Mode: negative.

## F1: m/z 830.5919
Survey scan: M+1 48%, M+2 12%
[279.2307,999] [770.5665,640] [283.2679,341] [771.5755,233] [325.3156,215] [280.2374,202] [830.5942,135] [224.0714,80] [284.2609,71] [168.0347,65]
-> Ion formula C45H85NO10P-; adduct and structure open. A better scan would help confirm this. Observed at 4.8 min. CE 20.

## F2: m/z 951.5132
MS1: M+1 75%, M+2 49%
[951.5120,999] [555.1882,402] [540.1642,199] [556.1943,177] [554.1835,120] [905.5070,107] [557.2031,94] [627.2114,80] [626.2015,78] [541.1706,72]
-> Losses from the precursor: CH2O2 to 905.5070. Observed at 4.8 min. CE 20.

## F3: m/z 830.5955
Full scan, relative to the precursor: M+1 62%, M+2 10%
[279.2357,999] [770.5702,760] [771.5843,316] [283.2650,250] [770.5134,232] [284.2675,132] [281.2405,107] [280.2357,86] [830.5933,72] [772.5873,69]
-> Ion formula C45H85NO10P-; adduct and structure open. Observed at 4.8 min. CE 20.

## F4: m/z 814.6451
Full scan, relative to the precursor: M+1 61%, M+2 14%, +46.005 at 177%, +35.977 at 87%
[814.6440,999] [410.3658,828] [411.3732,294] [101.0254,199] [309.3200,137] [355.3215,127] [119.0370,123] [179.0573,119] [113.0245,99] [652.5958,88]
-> A weak lead: HexCer 40:1;O4, C46H89NO10, [M-H]-. Observed at 4.8 min. CE 20.
Assigned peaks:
- 113.0245 C5H5O3-
- 119.0370 C7H5NO-•
- 355.3215 C22H43O3-
- 410.3658 C25H48NO3-
- 814.6440 precursor

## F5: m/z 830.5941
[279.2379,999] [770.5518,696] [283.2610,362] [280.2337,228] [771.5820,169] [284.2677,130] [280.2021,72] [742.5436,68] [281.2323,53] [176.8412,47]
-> Ion formula C45H85NO10P-; adduct and structure open. A better scan would help confirm this. Some main peaks are unassigned, so the spectrum may be mixed. Observed at 4.8 min. CE 20.

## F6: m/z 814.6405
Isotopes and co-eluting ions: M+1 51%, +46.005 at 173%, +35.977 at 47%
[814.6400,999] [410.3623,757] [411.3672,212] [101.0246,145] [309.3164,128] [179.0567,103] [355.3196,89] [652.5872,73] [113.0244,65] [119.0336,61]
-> A weak lead: HexCer 40:1;O4, C46H89NO10, [M-H]-. Observed at 4.8 min. CE 20.
Assigned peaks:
- 101.0246 C4H5O3-
- 113.0244 C5H5O3-
- 179.0567 C6H11O6-
- 309.3164 C21H41O-
- 355.3196 C22H43O3-
- 410.3623 C25H48NO3-
- 652.5872 C40H78NO5- loss of C6H10O5
- 814.6400 precursor

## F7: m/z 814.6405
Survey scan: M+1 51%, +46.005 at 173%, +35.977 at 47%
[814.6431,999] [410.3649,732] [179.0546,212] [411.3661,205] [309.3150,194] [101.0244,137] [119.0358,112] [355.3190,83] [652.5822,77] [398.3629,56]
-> A weak lead: HexCer 40:1;O4, C46H89NO10, [M-H]-. Observed at 4.8 min. CE 20.
Assigned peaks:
- 101.0244 C4H5O3-
- 119.0358 C4H7O4-
- 309.3150 C21H41O-
- 398.3629 C24H48NO3-
- 410.3649 C25H48NO3-
- 652.5822 C44H76O3-•
- 814.6431 precursor

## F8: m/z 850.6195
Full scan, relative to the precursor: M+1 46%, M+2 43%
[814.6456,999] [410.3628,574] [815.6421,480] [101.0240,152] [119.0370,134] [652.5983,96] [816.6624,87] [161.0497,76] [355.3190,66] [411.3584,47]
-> Tentative composition C46H89ClNO10-. Observed at 4.8 min. CE 20.

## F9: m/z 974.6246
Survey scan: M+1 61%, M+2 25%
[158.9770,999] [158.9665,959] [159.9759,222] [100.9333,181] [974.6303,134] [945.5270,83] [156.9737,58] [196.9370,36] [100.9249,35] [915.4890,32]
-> Tentative composition C49H92F3NO12P-. This ion alone may not settle the call. Observed at 4.8 min. CE 20.
Assigned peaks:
- 158.9665 C2H2F2O4P-
- 974.6303 precursor

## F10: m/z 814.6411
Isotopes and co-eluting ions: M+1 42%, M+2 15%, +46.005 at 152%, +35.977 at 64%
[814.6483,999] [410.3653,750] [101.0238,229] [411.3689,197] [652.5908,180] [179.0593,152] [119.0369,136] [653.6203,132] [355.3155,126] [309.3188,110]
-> Losses from the precursor: C6H10O5 to 652.5908. Low-mass fragments fit 101.0238 C4H5O3-. Observed at 4.9 min. CE 20.

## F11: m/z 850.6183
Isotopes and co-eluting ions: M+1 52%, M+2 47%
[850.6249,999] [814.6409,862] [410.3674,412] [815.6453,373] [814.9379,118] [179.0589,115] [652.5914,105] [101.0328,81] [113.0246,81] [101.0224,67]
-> Losses from the precursor: HCl to 814.6409. Low-mass fragments fit 113.0246 C5H5O3-. Observed at 4.9 min. CE 20.

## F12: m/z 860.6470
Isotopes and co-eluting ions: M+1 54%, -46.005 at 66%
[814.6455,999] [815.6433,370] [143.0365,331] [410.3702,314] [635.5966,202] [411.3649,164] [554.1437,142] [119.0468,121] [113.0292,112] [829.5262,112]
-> Ion formula C47H90NO12-; adduct and structure open. Observed at 4.9 min. CE 20.

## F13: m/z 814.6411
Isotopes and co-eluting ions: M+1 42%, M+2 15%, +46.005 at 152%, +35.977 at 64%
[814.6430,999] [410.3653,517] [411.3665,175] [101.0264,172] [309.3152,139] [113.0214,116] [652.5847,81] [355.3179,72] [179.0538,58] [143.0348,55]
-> A weak lead: HexCer 40:1;O4, C46H89NO10, [M-H]-. Observed at 4.9 min. CE 20.
Assigned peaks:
- 143.0348 C6H7O4-
- 309.3152 C21H41O-
- 410.3653 C25H48NO3-
- 652.5847 C40H78NO5- loss of C6H10O5
- 814.6430 precursor

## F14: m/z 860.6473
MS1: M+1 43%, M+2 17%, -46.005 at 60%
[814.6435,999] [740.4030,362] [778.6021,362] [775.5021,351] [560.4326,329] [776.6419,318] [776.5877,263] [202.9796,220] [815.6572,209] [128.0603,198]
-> Tentative composition C47H90NO12-. Observed at 4.9 min. CE 20.

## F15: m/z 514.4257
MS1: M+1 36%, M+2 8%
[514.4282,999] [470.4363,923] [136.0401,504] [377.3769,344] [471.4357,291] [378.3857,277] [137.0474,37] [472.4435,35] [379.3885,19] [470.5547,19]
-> [M-H]- of C33H57NO3; a weak lead is N-hexacosanoylanthranilic acid, CCCCCCCCCCCCCCCCCCCCCCCCCC(=O)Nc1ccccc1C(=O)O or something close to it. Likely class: Benzene and substituted derivatives. Observed at 4.9 min. CE 20.
Assigned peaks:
- 136.0401 C7H6NO2-
- 377.3769 C26H49O- loss of C7H7NO2
- 470.4363 C32H56NO- loss of CO2
- 514.4282 precursor
Ranked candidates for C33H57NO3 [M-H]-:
- N-hexacosanoylanthranilic acid, CCCCCCCCCCCCCCCCCCCCCCCCCC(=O)Nc1ccccc1C(=O)O (0.50)
- 4-(hexacosanoylamino)benzoic acid, CCCCCCCCCCCCCCCCCCCCCCCCCC(=O)Nc1ccc(C(=O)O)cc1 (0.30)
- something else (0.20)

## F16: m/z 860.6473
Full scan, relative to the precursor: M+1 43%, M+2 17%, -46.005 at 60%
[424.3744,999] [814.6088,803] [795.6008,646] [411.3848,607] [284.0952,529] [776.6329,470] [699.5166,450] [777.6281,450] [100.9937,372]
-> Tentative composition C47H90NO12-. Observed at 4.9 min. CE 20.
Assigned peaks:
- 411.3848 C26H51O3-
- 795.6008 C46H83O10- loss of CH7NO2
- 814.6088 C45H84NO11- loss of C2H6O

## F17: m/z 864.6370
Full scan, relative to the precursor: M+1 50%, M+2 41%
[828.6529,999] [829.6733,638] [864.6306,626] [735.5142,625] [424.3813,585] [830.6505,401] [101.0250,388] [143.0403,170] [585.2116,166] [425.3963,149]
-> Losses from the precursor: H2S to 830.6505. Low-mass fragments fit 101.0250 C4H5O3-. Observed at 5.1 min. CE 20.

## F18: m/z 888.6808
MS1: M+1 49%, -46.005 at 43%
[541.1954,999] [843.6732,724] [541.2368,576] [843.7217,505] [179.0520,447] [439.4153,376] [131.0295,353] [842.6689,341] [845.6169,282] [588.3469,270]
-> Tentative composition C49H94NO12-. Some main peaks are unassigned, so the spectrum may be mixed. Observed at 5.3 min. CE 20.

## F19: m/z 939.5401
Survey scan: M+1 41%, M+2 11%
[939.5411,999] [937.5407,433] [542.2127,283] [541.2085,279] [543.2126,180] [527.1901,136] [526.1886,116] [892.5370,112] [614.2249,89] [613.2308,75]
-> No annotation. Observed at 5.3 min. CE 20.

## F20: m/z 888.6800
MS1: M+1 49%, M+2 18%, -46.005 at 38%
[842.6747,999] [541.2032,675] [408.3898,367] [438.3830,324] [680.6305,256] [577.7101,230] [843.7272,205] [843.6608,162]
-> Tentative composition C49H94NO12-. Observed at 5.3 min. CE 20.

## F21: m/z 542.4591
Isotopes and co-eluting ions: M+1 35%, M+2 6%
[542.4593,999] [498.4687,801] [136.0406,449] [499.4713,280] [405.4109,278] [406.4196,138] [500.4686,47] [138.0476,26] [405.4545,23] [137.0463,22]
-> Tentative composition C35H60NO3-. Likely class: Benzene and substituted derivatives. A better scan would help confirm this. Observed at 5.4 min. CE 20.
Assigned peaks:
- 136.0406 C7H6NO2-
- 405.4109 C28H53O- loss of C7H7NO2
- 498.4687 C34H60NO- loss of CO2
- 542.4593 precursor

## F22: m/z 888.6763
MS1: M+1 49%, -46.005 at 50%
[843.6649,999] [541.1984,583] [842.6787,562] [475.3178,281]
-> Ion formula C49H94NO12-; adduct and structure open. A better scan would help confirm this. Observed at 5.4 min. CE 20.

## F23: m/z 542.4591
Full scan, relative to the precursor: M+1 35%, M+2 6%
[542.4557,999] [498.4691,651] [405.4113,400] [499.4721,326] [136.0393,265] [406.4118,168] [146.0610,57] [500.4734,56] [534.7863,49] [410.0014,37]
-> [M-H]- of C35H61NO3; a weak lead is 2-(octacosanoylamino)benzoic acid, CCCCCCCCCCCCCCCCCCCCCCCCCCCC(=O)Nc1ccccc1C(=O)O or something close to it. Likely class: Benzene and substituted derivatives. Observed at 5.4 min. CE 20.
Assigned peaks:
- 136.0393 C7H6NO2-
- 146.0610 C9H8NO-
- 405.4113 C28H53O- loss of C7H7NO2
- 498.4691 C34H60NO- loss of CO2
- 542.4557 precursor
Ranked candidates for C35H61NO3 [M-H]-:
- 2-(octacosanoylamino)benzoic acid, CCCCCCCCCCCCCCCCCCCCCCCCCCCC(=O)Nc1ccccc1C(=O)O (0.59)
- something else (0.41)

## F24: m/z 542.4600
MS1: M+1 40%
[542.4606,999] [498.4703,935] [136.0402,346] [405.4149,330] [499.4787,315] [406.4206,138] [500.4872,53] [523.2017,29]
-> Tentative composition C35H60NO3-. Likely class: Benzene and substituted derivatives. A better scan would help confirm this. Observed at 5.4 min. CE 20.
Assigned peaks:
- 136.0402 C7H6NO2-
- 498.4703 C34H60NO- loss of CO2
- 542.4606 precursor

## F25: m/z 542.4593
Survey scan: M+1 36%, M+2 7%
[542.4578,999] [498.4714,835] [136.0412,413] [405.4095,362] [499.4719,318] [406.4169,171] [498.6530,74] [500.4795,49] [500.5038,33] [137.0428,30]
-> Tentative composition C35H60NO3-. A better scan would help confirm this. Observed at 5.4 min. CE 20.

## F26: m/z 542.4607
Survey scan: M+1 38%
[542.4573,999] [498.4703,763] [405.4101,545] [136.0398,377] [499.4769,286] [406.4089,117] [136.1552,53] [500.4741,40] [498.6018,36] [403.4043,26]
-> Tentative composition C35H60NO3-. A better scan would help confirm this. Observed at 5.4 min. CE 20.
Assigned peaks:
- 136.0398 C7H6NO2-
- 405.4101 C28H53O- loss of C7H7NO2
- 498.4703 C34H60NO- loss of CO2
- 542.4573 precursor

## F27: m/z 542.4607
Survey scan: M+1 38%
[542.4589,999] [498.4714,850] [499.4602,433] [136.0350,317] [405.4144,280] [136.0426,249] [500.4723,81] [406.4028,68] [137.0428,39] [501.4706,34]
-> Tentative composition C35H60NO3-. A better scan would help confirm this. Observed at 5.4 min. CE 20.

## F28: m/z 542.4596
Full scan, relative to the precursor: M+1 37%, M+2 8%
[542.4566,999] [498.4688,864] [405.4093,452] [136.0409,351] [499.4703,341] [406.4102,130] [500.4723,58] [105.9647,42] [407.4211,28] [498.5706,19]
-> Tentative composition C35H60NO3-. Likely class: Benzene and substituted derivatives. Observed at 5.4 min. CE 20.
Assigned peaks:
- 136.0409 C7H6NO2-
- 405.4093 C28H53O- loss of C7H7NO2
- 498.4688 C34H60NO- loss of CO2
- 542.4566 precursor

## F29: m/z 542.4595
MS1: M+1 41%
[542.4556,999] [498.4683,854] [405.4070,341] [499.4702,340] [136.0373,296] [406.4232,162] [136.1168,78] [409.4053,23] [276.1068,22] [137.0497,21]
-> Tentative composition C35H60NO3-. A better scan would help confirm this. Observed at 5.4 min. CE 20.

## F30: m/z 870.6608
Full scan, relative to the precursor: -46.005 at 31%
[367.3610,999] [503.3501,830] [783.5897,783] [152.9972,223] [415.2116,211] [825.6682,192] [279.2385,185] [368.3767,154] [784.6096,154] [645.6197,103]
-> Tentative composition C49H93NO9P-. A better scan would help confirm this. Observed at 5.4 min. CE 20.
Assigned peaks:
- 503.3501 C27H52O6P-
- 645.6197 C43H81O3-
- 783.5897 C45H84O8P- loss of C4H9NO

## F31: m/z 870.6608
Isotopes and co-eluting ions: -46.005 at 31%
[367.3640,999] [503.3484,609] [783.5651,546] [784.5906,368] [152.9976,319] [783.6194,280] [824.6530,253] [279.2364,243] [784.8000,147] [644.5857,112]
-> Tentative composition C49H93NO9P-. Observed at 5.4 min. CE 20.

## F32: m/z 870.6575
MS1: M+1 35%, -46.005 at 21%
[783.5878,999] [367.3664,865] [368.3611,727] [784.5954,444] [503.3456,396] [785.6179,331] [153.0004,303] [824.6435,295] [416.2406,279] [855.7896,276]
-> Tentative composition C49H93NO9P-. A better scan would help confirm this. Observed at 5.5 min. CE 20.

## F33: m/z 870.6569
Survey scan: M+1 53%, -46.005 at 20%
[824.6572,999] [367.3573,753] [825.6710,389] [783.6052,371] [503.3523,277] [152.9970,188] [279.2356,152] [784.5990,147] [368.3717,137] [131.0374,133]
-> Tentative composition C49H93NO9P-. Observed at 5.5 min. CE 20.

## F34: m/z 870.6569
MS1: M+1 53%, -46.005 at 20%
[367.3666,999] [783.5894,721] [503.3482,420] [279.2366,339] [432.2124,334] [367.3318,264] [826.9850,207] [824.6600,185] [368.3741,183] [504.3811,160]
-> Tentative composition C49H93NO9P-. A better scan would help confirm this. Observed at 5.5 min. CE 20.

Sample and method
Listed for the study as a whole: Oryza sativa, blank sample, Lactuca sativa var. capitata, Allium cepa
Instrument: Waters Xevo G2 Q-Tof
This injection: organism: Arachis hypogaea; growth med: soil (promix and vermiculite); tissue: leaf, stem
Project: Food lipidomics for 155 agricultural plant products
